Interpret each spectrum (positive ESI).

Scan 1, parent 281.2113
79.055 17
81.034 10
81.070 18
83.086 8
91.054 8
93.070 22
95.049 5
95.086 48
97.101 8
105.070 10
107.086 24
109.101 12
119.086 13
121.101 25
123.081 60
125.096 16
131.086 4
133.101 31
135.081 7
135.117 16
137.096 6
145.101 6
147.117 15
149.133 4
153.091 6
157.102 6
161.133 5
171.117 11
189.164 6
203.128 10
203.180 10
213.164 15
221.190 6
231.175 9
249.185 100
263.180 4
A weak lead: FA 16:3;O methyl ester, C17H28O3, [M+H]+. tR 10.5 min.
Annotated peaks: m/z 79.055 C6H7+; m/z 81.034 C5H5O+; m/z 81.070 C6H9+; m/z 83.086 C6H11+; m/z 91.054 C7H7+; m/z 93.070 C7H9+; m/z 95.049 C6H7O+; m/z 95.086 C7H11+; m/z 97.101 C7H13+; m/z 105.070 C8H9+; m/z 107.086 C8H11+; m/z 109.101 C8H13+; m/z 119.086 C9H11+; m/z 121.101 C9H13+; m/z 123.081 C8H11O+; m/z 125.096 C8H13O+; m/z 131.086 C10H11+; m/z 133.101 C10H13+; m/z 135.081 C9H11O+; m/z 135.117 C10H15+; m/z 137.096 C9H13O+; m/z 145.101 C11H13+; m/z 147.117 C11H15+; m/z 153.091 C9H13O2+; m/z 161.133 C12H17+; m/z 189.164 C14H21+ (C3H8O3 lost); m/z 203.180 C15H23+ (C2H6O3 lost); m/z 213.164 C16H21+ (CH8O3 lost); m/z 221.190 C15H25O+ (C2H4O2 lost); m/z 231.175 C16H23O+ (CH6O2 lost); m/z 249.185 C16H25O2+ (CH4O lost)

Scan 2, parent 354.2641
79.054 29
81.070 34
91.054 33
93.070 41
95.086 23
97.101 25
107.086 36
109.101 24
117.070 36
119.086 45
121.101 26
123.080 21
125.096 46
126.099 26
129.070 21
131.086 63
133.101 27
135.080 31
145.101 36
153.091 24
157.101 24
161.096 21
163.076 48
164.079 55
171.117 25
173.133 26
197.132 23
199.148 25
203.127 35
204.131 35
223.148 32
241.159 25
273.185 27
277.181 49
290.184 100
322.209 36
Composition C20H36NO4+; not identified further. tR 10.6 min.
Annotated peaks: m/z 79.054 C6H7+; m/z 81.070 C6H9+; m/z 91.054 C7H7+; m/z 93.070 C7H9+; m/z 95.086 C7H11+; m/z 97.101 C7H13+; m/z 107.086 C8H11+; m/z 109.101 C8H13+; m/z 117.070 C9H9+; m/z 119.086 C9H11+; m/z 121.101 C9H13+; m/z 123.080 C8H11O+; m/z 125.096 C8H13O+; m/z 129.070 C10H9+; m/z 131.086 C10H11+; m/z 133.101 C10H13+; m/z 135.080 C9H11O+; m/z 145.101 C11H13+; m/z 153.091 C9H13O2+; m/z 157.101 C12H13+; m/z 161.096 C11H13O+; m/z 163.076 C10H11O2+; m/z 171.117 C13H15+; m/z 173.133 C13H17+; m/z 203.127 C10H19O4+; m/z 223.148 C17H19+; m/z 241.159 C17H21O+; m/z 273.185 C18H25O2+ (C2H11NO2 lost); m/z 277.181 C17H25O3+ (C3H11NO lost)

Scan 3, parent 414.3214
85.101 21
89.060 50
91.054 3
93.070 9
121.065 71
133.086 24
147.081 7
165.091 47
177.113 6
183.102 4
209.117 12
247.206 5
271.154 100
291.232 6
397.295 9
Likely formula C23H40O5 ([M+NH4]+, ion C23H44NO5+). tR 10.6 min.
Candidates for C23H40O5 [M+NH4]+, with the chance of each: CCCCCCC(C)(C)c1ccc(OCCOCCOCCOCCO)cc1: 0.30; something else: 0.70
Annotated peaks: m/z 85.101 C6H13+; m/z 93.070 C7H9+; m/z 121.065 C8H9O+; m/z 147.081 C10H11O+; m/z 165.091 C10H13O2+; m/z 183.102 C10H15O3+; m/z 209.117 C12H17O3+; m/z 271.154 C14H23O5+; m/z 397.295 C23H41O5+ (NH3 lost)

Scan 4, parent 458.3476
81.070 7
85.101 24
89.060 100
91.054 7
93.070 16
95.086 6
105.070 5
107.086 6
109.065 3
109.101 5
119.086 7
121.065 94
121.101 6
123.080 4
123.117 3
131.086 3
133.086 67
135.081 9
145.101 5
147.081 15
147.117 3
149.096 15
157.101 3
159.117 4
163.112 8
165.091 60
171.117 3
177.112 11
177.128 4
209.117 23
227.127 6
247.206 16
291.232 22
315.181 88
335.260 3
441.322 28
[M+NH4]+ of C25H44O6; a weak lead is CCCCCCCCCc1ccc(OCCOCCOCCOCCOCCO)cc1 or something close to it. Class: Benzene and substituted derivatives. tR 10.6 min.
Candidates for C25H44O6 [M+NH4]+, with the chance of each: CCCCCCC(C)(C)c1ccc(OCCOCCOCCOCCOCCO)cc1: 0.28; CCCCCCCCCc1ccc(OCCOCCOCCOCCOCCO)cc1: 0.14; something else: 0.58
Annotated peaks: m/z 81.070 C6H9+; m/z 85.101 C6H13+; m/z 91.054 C7H7+; m/z 93.070 C7H9+; m/z 95.086 C7H11+; m/z 105.070 C8H9+; m/z 107.086 C8H11+; m/z 109.101 C8H13+; m/z 119.086 C9H11+; m/z 121.065 C8H9O+; m/z 121.101 C9H13+; m/z 135.081 C9H11O+; m/z 145.101 C11H13+; m/z 147.081 C10H11O+; m/z 149.096 C10H13O+; m/z 163.112 C11H15O+; m/z 165.091 C10H13O2+; m/z 177.128 C12H17O+; m/z 209.117 C12H17O3+; m/z 227.127 C12H19O4+; m/z 247.206 C17H27O+; m/z 315.181 C16H27O6+; m/z 441.322 C25H45O6+ (NH3 lost)

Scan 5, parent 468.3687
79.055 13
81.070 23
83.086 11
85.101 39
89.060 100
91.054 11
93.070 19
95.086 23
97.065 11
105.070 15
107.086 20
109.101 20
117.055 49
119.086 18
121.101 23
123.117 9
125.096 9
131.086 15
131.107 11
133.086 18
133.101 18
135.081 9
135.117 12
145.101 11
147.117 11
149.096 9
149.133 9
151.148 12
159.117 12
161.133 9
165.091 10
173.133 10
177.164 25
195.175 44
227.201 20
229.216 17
Likely formula C27H46O5 ([M+NH4]+, ion C27H50NO5+). tR 10.6 min.
Annotated peaks: m/z 79.055 C6H7+; m/z 81.070 C6H9+; m/z 83.086 C6H11+; m/z 85.101 C6H13+; m/z 91.054 C7H7+; m/z 93.070 C7H9+; m/z 95.086 C7H11+; m/z 97.065 C6H9O+; m/z 105.070 C8H9+; m/z 107.086 C8H11+; m/z 109.101 C8H13+; m/z 117.055 C5H9O3+; m/z 119.086 C9H11+; m/z 121.101 C9H13+; m/z 123.117 C9H15+; m/z 125.096 C8H13O+; m/z 131.086 C10H11+; m/z 131.107 C7H15O2+; m/z 133.101 C10H13+; m/z 135.081 C9H11O+; m/z 135.117 C10H15+; m/z 145.101 C11H13+; m/z 147.117 C11H15+; m/z 149.096 C10H13O+; m/z 149.133 C11H17+; m/z 151.148 C11H19+; m/z 159.117 C12H15+; m/z 161.133 C12H17+; m/z 165.091 C10H13O2+; m/z 173.133 C13H17+; m/z 177.164 C13H21+; m/z 195.175 C13H23O+; m/z 227.201 C14H27O2+; m/z 229.216 C14H29O2+

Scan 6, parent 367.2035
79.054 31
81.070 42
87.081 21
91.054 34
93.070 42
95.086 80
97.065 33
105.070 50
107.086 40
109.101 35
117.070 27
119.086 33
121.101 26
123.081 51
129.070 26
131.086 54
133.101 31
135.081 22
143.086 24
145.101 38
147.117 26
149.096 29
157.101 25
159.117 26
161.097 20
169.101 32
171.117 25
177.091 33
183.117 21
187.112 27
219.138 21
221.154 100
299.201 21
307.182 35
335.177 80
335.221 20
Ion formula probably C22H32KO2+. Another ion of the same compound would help confirm this. tR 10.6 min.
Annotated peaks: m/z 79.054 C6H7+; m/z 81.070 C6H9+; m/z 87.081 C5H11O+; m/z 91.054 C7H7+; m/z 93.070 C7H9+; m/z 95.086 C7H11+; m/z 97.065 C6H9O+; m/z 105.070 C8H9+; m/z 107.086 C8H11+; m/z 109.101 C8H13+; m/z 117.070 C9H9+; m/z 119.086 C9H11+; m/z 121.101 C9H13+; m/z 123.081 C8H11O+; m/z 129.070 C10H9+; m/z 131.086 C10H11+; m/z 133.101 C10H13+; m/z 135.081 C9H11O+; m/z 143.086 C11H11+; m/z 145.101 C11H13+; m/z 147.117 C11H15+; m/z 149.096 C10H13O+; m/z 157.101 C12H13+; m/z 159.117 C12H15+; m/z 161.097 C11H13O+; m/z 169.101 C13H13+; m/z 171.117 C13H15+; m/z 177.091 C11H13O2+; m/z 183.117 C14H15+; m/z 187.112 C13H15O+; m/z 219.138 C14H19O2+; m/z 221.154 C14H21O2+; m/z 299.201 C20H27O2+ (C2H5K lost); m/z 307.182 C20H28K+ (C2H4O2 lost); m/z 335.177 C21H28KO+ (CH4O lost)

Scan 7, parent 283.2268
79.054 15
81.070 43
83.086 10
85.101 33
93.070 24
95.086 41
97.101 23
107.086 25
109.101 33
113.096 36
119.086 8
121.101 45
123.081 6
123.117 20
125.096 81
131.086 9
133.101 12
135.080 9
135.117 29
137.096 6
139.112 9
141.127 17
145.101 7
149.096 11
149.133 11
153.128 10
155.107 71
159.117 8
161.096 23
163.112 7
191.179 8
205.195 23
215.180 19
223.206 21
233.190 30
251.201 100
A weak lead: FA 16:2;O methyl ester, C17H30O3, [M+H]+. tR 10.7 min.
Annotated peaks: m/z 79.054 C6H7+; m/z 81.070 C6H9+; m/z 83.086 C6H11+; m/z 85.101 C6H13+; m/z 93.070 C7H9+; m/z 95.086 C7H11+; m/z 97.101 C7H13+; m/z 107.086 C8H11+; m/z 109.101 C8H13+; m/z 113.096 C7H13O+; m/z 119.086 C9H11+; m/z 121.101 C9H13+; m/z 123.081 C8H11O+; m/z 123.117 C9H15+; m/z 125.096 C8H13O+; m/z 131.086 C10H11+; m/z 133.101 C10H13+; m/z 135.080 C9H11O+; m/z 135.117 C10H15+; m/z 137.096 C9H13O+; m/z 139.112 C9H15O+; m/z 141.127 C9H17O+; m/z 145.101 C11H13+; m/z 149.096 C10H13O+; m/z 149.133 C11H17+; m/z 153.128 C10H17O+; m/z 155.107 C9H15O2+; m/z 191.179 C14H23+ (C3H8O3 lost); m/z 205.195 C15H25+ (C2H6O3 lost); m/z 215.180 C16H23+ (CH8O3 lost); m/z 223.206 C15H27O+ (C2H4O2 lost); m/z 233.190 C16H25O+ (CH6O2 lost); m/z 251.201 C16H27O2+ (CH4O lost)

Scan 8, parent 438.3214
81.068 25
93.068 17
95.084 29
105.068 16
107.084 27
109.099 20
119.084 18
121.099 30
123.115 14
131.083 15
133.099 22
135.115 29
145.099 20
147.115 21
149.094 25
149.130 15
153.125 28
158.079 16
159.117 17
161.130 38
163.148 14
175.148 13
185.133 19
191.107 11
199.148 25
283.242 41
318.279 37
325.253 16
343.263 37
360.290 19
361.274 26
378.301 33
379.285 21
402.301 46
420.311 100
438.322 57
Ion formula probably C25H44NO5+. This scan alone may not settle the call. tR 10.7 min.

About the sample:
Source given for the study: Ocean Environmental Samples
Instrument: Q Exactive
Method: Q Exactive
Study: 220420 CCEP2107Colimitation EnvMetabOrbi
